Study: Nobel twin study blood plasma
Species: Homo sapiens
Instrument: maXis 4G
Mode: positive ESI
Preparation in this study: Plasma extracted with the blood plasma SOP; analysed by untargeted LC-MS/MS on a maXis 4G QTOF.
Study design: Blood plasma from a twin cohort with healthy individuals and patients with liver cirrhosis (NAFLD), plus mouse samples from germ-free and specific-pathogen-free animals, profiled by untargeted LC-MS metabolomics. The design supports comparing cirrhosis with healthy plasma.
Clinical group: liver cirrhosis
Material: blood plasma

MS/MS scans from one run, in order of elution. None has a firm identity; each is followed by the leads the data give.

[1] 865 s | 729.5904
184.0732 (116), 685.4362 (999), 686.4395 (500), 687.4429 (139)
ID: Ion formula C41H82N2O6P+; adduct and structure open. This scan alone may not settle the call. Much of the strong signal is not assigned to this ion.

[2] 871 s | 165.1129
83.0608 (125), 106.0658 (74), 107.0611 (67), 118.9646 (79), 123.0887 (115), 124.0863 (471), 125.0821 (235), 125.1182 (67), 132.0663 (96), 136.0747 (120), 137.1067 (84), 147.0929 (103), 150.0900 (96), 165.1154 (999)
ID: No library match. No formula scored well. Small ions: 137.1067 C8H13N2+, 124.0863 C6H10N3+, 83.0608 C4H7N2+.

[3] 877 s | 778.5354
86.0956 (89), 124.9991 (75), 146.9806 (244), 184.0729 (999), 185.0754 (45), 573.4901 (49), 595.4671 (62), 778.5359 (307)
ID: Ion C44H77NO8P+, likely [M+H]+ of C44H76NO8P; structure open. Class: Glycerophospholipids. This scan alone may not settle the call. (p = 0.83).
Peak formulas, by exact mass: 86.0956 = C5H12N+; 124.9991 = C2H6O4P+; 184.0729 = C5H15NO4P+; 595.4671 = C32H68O7P+; 778.5359 = C44H77NO8P+ precursor

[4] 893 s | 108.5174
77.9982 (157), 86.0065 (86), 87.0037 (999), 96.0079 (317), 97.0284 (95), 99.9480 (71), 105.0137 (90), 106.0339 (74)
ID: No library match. No formula scored well.

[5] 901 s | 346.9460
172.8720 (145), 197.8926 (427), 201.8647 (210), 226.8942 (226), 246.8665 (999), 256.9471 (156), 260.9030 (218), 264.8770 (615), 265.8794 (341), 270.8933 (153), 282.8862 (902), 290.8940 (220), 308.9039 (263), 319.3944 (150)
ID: Reads as inorganic or metal-containing ion. (p = 0.65)

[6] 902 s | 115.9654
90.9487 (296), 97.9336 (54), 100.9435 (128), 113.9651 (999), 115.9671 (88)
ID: Reads as inorganic or metal-containing ion. (p = 0.65)
